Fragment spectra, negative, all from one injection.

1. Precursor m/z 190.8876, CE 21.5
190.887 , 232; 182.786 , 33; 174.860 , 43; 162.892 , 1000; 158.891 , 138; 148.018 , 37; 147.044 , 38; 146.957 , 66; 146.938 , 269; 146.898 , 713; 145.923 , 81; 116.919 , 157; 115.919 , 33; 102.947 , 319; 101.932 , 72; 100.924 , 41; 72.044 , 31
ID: Reads as inorganic or metal-containing ion. Eluted at 2344 s.

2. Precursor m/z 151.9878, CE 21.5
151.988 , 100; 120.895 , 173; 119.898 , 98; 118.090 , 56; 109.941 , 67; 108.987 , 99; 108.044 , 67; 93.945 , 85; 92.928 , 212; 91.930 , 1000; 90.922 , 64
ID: Reads as inorganic or metal-containing ion. Eluted at 2344 s.

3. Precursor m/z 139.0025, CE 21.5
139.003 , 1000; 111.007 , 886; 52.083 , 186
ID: Reads as inorganic or metal-containing ion. A better scan would help confirm this. Eluted at 2344 s.

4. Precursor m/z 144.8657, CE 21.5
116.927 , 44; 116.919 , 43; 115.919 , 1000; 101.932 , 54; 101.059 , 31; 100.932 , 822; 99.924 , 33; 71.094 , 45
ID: Reads as inorganic or metal-containing ion. The spectrum may be mixed. Eluted at 2344 s.

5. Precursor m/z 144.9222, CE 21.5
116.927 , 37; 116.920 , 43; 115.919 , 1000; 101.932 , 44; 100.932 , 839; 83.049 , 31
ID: Reads as inorganic or metal-containing ion. Eluted at 2344 s.

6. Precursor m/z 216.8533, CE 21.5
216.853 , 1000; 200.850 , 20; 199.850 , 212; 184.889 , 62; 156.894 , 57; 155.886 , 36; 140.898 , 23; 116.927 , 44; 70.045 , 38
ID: Reads as inorganic or metal-containing ion. Eluted at 2344 s.

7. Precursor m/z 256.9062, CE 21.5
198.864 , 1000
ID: Reads as inorganic or metal-containing ion. A better scan would help confirm this. Eluted at 2345 s.

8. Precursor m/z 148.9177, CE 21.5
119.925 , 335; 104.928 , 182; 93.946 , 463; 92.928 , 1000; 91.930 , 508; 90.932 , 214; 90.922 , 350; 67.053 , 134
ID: Reads as inorganic or metal-containing ion. Eluted at 2345 s.

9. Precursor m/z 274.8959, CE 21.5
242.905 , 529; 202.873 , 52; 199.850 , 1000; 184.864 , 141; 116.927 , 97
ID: Reads as inorganic or metal-containing ion. Eluted at 2345 s.

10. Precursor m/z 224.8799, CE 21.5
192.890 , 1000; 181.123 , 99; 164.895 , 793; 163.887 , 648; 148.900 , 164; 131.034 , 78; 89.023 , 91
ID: Reads as inorganic or metal-containing ion. Eluted at 2345 s.

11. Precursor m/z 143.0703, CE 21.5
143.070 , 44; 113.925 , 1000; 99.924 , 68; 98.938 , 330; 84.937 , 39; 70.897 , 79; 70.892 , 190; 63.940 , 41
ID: Reads as inorganic or metal-containing ion. A better scan would help confirm this. The spectrum may be mixed. Eluted at 2345 s.

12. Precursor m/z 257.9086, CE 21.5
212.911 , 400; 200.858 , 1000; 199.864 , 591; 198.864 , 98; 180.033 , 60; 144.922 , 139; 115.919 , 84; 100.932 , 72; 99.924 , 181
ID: Reads as inorganic or metal-containing ion. Eluted at 2345 s.

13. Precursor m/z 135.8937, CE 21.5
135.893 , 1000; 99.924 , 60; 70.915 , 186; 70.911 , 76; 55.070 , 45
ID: Reads as inorganic or metal-containing ion. A better scan would help confirm this. Eluted at 2345 s.

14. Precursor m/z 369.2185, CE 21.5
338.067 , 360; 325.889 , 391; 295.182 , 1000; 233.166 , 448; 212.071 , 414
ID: Ion formula probably C22H29N2O3-. Eluted at 2346 s.
Annotated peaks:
- 212.071 = C13H10NO2-
- 233.166 = C14H21N2O-
- 295.182 = C19H23N2O-

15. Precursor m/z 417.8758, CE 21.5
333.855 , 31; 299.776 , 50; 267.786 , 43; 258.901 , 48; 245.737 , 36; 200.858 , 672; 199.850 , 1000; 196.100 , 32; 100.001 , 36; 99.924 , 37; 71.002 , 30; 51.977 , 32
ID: Reads as inorganic or metal-containing ion. Eluted at 2346 s.

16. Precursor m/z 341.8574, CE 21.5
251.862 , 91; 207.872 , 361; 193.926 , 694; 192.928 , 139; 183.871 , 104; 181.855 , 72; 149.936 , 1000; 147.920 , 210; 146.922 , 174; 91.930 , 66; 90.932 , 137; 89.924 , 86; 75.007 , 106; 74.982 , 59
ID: Reads as inorganic or metal-containing ion. Eluted at 2346 s.

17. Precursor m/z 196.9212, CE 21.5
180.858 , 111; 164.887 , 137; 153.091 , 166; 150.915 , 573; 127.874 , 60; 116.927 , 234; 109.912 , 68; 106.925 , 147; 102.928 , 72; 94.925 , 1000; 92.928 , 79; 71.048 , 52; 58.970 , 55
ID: Reads as inorganic or metal-containing ion. Eluted at 2347 s.

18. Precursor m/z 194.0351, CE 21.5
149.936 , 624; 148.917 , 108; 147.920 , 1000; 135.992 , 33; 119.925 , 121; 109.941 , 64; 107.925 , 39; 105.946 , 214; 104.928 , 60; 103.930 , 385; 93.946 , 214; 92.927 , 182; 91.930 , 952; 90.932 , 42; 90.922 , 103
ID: Reads as inorganic or metal-containing ion. The spectrum may be mixed. Eluted at 2347 s.

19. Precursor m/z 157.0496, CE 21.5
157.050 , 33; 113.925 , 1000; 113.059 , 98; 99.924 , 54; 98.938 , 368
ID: Reads as inorganic or metal-containing ion. The spectrum may be mixed. Eluted at 2347 s.

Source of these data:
Sample origin: Solanum lycopersicum
Acquired on: Thermo Q Exactive Plus Orbitrap
Run details: method: C30 reversed phase, negative mode; material: roots; treatment: hypoxia (48 h waterlogging); extract: isopropanol/chloroform/methanol lipid extraction; strain: Moneymaker; chromatography: Reversed phase; Thermo Accucore C30 (150 x 2.1mm,2.6um)
Data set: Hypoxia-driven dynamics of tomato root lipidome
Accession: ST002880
